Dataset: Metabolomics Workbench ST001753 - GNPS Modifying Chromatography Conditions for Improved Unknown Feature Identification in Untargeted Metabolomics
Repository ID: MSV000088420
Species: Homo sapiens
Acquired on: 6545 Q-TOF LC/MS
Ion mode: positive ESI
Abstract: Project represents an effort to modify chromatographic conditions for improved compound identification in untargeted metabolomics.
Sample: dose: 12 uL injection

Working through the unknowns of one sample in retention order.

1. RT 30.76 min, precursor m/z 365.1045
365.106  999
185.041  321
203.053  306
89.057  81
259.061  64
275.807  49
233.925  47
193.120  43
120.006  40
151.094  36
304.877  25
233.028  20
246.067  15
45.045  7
Likely formula C12H22O11 ([M+Na]+, ion C12H22NaO11+).
Assigned peaks: 185.041 C6H10NaO5+; 203.053 C6H12NaO6+; 233.028 C6H10NaO8+; 365.106 C12H22NaO11+ (precursor)

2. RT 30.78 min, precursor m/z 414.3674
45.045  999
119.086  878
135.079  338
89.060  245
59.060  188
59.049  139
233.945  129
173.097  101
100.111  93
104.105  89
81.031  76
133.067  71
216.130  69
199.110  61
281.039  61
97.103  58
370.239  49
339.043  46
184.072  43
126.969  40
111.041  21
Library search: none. Ranked ion formulas (unconfirmed): C23H48N3O3+ (65% of fragment height). Low-mass fragments fit 119.086 C9H11+, 100.111 C6H14N+, 89.060 C4H9O2+, 59.060 C2H7N2+, 59.049 C3H7O+.

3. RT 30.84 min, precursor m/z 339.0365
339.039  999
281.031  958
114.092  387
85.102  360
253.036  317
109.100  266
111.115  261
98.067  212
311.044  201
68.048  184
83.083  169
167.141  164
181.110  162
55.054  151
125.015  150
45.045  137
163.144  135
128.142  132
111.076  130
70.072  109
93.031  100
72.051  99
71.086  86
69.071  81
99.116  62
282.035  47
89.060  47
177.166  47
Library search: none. No formula scored well. Losses from the precursor: CO to 311.044, C3H2O3 to 253.036. Low-mass fragments fit 128.142 C8H18N+, 114.092 C6H12NO+, 99.116 C7H15+, 85.102 C6H13+, 71.086 C5H11+, 55.054 C4H7+.

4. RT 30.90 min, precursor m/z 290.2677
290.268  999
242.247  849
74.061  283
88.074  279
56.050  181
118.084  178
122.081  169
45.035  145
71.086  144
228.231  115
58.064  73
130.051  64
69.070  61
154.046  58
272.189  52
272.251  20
[M+H]+ of C16H35NO3; a weak lead is N,N-bis(2-hydroxyethyl)dodecan-1-amine oxide, CCCCCCCCCCCC[N+]([O-])(CCO)CCO or something close to it. Likely class: Organonitrogen compounds. A better scan would help confirm this.
Assigned peaks: 56.050 C3H6N+; 69.070 C5H9+; 71.086 C5H11+; 122.081 C4H12NO3+; 228.231 C14H30NO+; 242.247 C15H32NO+; 290.268 C16H36NO3+ (precursor)
Possible structures for C16H35NO3 [M+H]+ (probability): N,N-bis(2-hydroxyethyl)dodecan-1-amine oxide, CCCCCCCCCCCC[N+]([O-])(CCO)CCO (61%); something else (39%)

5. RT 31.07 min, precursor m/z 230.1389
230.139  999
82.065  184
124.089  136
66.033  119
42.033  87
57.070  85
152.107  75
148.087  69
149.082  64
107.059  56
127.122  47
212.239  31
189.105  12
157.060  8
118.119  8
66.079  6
Best ion formula, uncertain: C12H16N5+.
Assigned peaks: 42.033 C2H4N+; 57.070 C4H9+; 66.033 C4H4N+; 82.065 C5H8N+; 107.059 C6H7N2+; 148.087 C8H10N3+; 149.082 C7H9N4+; 230.139 C12H16N5+ (precursor)

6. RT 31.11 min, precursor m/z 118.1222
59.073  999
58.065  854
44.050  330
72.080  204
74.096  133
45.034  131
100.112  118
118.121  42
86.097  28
Likely N,N-Diethylethanolamine, CCN(CC)CCO (C6H15NO, [M+H]+). Likely class: Organonitrogen compounds.
Assigned peaks: 44.050 C2H6N+; 45.034 C2H5O+; 58.065 C3H8N+; 72.080 C4H10N+; 74.096 C4H12N+; 100.112 C6H14N+
Possible structures for C6H15NO [M+H]+ (probability): N,N-Diethylethanolamine, CCN(CC)CCO (80%); something else (20%)

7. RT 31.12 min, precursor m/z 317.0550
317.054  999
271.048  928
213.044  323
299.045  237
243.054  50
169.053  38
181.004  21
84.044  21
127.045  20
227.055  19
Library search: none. Ranked ion formulas (unconfirmed): C10H13N4O6S+ (88% of fragment height). Losses from the precursor: H2O to 299.045.

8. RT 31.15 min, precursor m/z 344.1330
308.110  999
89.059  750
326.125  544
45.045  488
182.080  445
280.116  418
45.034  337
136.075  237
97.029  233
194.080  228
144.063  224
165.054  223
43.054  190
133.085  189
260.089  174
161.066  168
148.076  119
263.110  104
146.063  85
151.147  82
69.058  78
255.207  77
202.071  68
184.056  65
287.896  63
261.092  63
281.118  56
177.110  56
[M+H]+ of C15H21NO8; a weak lead is N-Fructosyl tyrosine, O=C(O)C(Cc1ccc(O)cc1)NCC1(O)OC(CO)C(O)C1O or something close to it. A better scan would help confirm this.
Assigned peaks: 43.054 C3H7+; 45.034 C2H5O+; 89.059 C4H9O2+; 97.029 C5H5O2+; 133.085 C6H13O3+; 136.075 C8H10NO+; 148.076 C9H10NO+; 151.147 C11H19+; 165.054 C9H9O3+; 182.080 C9H12NO3+; 194.080 C10H12NO3+; 202.071 C8H12NO5+; 260.089 C11H16O7+•; 280.116 C14H18NO5+; 308.110 C15H18NO6+; 326.125 C15H20NO7+
Possible structures for C15H21NO8 [M+H]+ (probability): N-Fructosyl tyrosine, O=C(O)C(Cc1ccc(O)cc1)NCC1(O)OC(CO)C(O)C1O (18%); N-(1-deoxy-fructopyranos-1-yl)-tyrosine betaine, O=C(O)C(Cc1ccc(O)cc1)NCC1(O)OCC(O)C(O)C1O (7%); O=C(O)C(Cc1ccc(O)cc1)NCC(=O)C(O)C(O)C(O)CO (4%); something else (71%)

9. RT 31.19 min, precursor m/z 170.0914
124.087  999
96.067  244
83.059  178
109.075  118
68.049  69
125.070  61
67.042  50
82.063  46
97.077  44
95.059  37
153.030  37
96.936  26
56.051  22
Likely 1-Methyl-L-histidine, Cn1cnc(CC(N)C(=O)O)c1 (C7H11N3O2, [M+H]+). Likely class: Carboxylic acids and derivatives.
Assigned peaks: 68.049 C4H6N+; 109.075 C6H9N2+; 124.087 C6H10N3+; 125.070 C6H9N2O+
Possible structures for C7H11N3O2 [M+H]+ (probability): 1-Methyl-L-histidine, Cn1cnc(CC(N)C(=O)O)c1 (88%); something else (12%)

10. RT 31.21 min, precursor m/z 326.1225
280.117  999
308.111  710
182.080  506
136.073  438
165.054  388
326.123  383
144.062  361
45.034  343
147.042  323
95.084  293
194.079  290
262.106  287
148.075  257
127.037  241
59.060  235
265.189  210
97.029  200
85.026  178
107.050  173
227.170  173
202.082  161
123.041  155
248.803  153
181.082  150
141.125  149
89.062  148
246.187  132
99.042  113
[M+H-H2O]+ of C15H21NO8; a weak lead is N-Fructosyl tyrosine, O=C(O)C(Cc1ccc(O)cc1)NCC1(O)OC(CO)C(O)C1O or something close to it. Likely class: Carboxylic acids and derivatives.
Assigned peaks: 45.034 C2H5O+; 97.029 C5H5O2+; 107.050 C7H7O+; 148.075 C9H10NO+; 165.054 C9H9O3+; 182.080 C9H12NO3+; 262.106 C14H16NO4+; 280.117 C14H18NO5+; 308.111 C15H18NO6+; 326.123 C15H20NO7+ (precursor)
Possible structures for C15H21NO8 [M+H-H2O]+ (probability): N-Fructosyl tyrosine, O=C(O)C(Cc1ccc(O)cc1)NCC1(O)OC(CO)C(O)C1O (23%); N-(1-deoxy-fructopyranos-1-yl)-tyrosine betaine, O=C(O)C(Cc1ccc(O)cc1)NCC1(O)OCC(O)C(O)C1O (12%); O=C(O)C(Cc1ccc(O)cc1)NCC(=O)C(O)C(O)C(O)CO (8%); O=C(O)C(Cc1ccc(O)cc1)NC1(CO)OC(CO)C(O)C1O (7%); something else (50%)

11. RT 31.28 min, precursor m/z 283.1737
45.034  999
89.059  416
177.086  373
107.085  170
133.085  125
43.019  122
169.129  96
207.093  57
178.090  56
Tentatively Hexaethylene glycol, OCCOCCOCCOCCOCCOCCO (C12H26O7, [M+H]+). Likely class: Organooxygen compounds.
Assigned peaks: 43.019 C2H3O+; 45.034 C2H5O+; 89.059 C4H9O2+; 107.085 C8H11+; 133.085 C6H13O3+
Possible structures for C12H26O7 [M+H]+ (probability): Hexaethylene glycol, OCCOCCOCCOCCOCCOCCO (68%); something else (32%)

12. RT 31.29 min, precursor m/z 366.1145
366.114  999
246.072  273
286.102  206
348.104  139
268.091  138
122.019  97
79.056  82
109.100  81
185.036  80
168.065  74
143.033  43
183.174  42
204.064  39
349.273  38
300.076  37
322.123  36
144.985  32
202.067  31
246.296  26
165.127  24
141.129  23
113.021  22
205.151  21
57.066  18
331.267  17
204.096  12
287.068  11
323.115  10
Likely formula C15H21NO8 ([M+Na]+, ion C15H21NNaO8+). Likely class: Carboxylic acids and derivatives. A better scan would help confirm this.
Assigned peaks: 109.100 C8H13+; 113.021 C3H6NaO3+; 143.033 C6H7O4+; 165.127 C11H17O+; 168.065 C8H10NO3+; 202.067 C6H13NNaO5+; 246.072 C11H13NNaO4+; 348.104 C15H19NNaO7+; 366.114 C15H21NNaO8+ (precursor)
Possible structures for C15H21NO8 [M+Na]+ (probability): O=CC(NC(Cc1ccc(O)cc1)C(=O)O)C(O)C(O)C(O)CO (in silico) (17%); NC(Cc1ccc(O)cc1)C(=O)OC(C=O)C(O)C(O)C(O)CO (3%); something else (80%)

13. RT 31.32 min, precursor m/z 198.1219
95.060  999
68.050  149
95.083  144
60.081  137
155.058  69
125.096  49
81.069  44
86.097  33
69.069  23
Likely Hercynine, C[N+](C)(C)C(Cc1cnc[nH]1)C(=O)[O-] (C9H15N3O2, [M+H]+). Likely class: Carboxylic acids and derivatives.
Assigned peaks: 60.081 C3H10N+ protonated trimethylamine; 68.050 C4H6N+; 81.069 C6H9+; 95.060 C5H7N2+; 125.096 C8H13O+
Possible structures for C9H15N3O2 [M+H]+ (probability): Hercynine, C[N+](C)(C)C(Cc1cnc[nH]1)C(=O)[O-] (78%); something else (22%)

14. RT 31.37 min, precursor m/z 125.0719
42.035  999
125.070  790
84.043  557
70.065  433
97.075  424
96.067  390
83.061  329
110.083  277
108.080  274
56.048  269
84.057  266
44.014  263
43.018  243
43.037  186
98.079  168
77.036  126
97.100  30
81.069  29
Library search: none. No formula scored well. Losses from the precursor: C2H2O to 83.061. Low-mass fragments fit 83.061 C4H7N2+, 70.065 C4H8N+, 43.018 C2H3O+, 42.035 C2H4N+.

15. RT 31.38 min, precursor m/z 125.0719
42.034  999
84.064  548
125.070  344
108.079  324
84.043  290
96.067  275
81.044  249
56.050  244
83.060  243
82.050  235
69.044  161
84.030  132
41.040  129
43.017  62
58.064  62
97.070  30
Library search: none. No formula scored well. Losses from the precursor: C2H2O to 83.060. Low-mass fragments fit 83.060 C4H7N2+, 81.044 C4H5N2+, 69.044 C3H5N2+, 56.050 C3H6N+, 43.017 C2H3O+, 42.034 C2H4N+.

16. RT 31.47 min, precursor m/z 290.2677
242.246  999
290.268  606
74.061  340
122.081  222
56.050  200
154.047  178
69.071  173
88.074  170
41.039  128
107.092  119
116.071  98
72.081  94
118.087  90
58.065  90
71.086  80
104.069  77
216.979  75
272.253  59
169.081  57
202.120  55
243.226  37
Likely formula C16H35NO3 ([M+H]+, ion C16H36NO3+). Likely class: Organonitrogen compounds.
Assigned peaks: 41.039 C3H5+; 56.050 C3H6N+; 58.065 C3H8N+; 69.071 C5H9+; 71.086 C5H11+; 72.081 C4H10N+; 74.061 C3H8NO+; 116.071 C5H10NO2+; 118.087 C5H12NO2+; 122.081 C4H12NO3+; 242.246 C15H32NO+; 290.268 C16H36NO3+ (precursor)
Possible structures for C16H35NO3 [M+H]+ (probability): N,N-bis(2-hydroxyethyl)dodecan-1-amine oxide, CCCCCCCCCCCC[N+]([O-])(CCO)CCO (38%); something else (62%)

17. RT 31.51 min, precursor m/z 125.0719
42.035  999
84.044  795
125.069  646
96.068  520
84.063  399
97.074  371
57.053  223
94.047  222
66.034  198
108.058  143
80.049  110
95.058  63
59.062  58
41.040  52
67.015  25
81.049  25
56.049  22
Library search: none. No formula scored well. Low-mass fragments fit 84.044 C4H6NO+, 80.049 C5H6N+, 66.034 C4H4N+, 42.035 C2H4N+.

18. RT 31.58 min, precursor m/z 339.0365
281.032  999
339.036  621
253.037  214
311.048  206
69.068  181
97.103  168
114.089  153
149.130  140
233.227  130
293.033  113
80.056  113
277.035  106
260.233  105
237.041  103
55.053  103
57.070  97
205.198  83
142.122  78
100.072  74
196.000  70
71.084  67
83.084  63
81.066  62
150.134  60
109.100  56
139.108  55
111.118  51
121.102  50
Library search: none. Ranked ion formulas (unconfirmed): C14H12ClN2O6+ (44% of fragment height). Losses from the precursor: CH2O2 to 293.033, C3H2O3 to 253.037. Low-mass fragments fit 121.102 C9H13+, 111.118 C8H15+, 57.070 C4H9+, 55.053 C4H7+.

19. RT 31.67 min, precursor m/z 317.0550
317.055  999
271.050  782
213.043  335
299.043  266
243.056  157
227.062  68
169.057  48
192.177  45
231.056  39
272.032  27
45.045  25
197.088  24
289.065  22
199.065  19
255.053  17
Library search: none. Ranked ion formulas (unconfirmed): C10H13N4O6S+ (83% of fragment height). Losses from the precursor: CH2O2 to 271.050, C2H2O3 to 243.056.
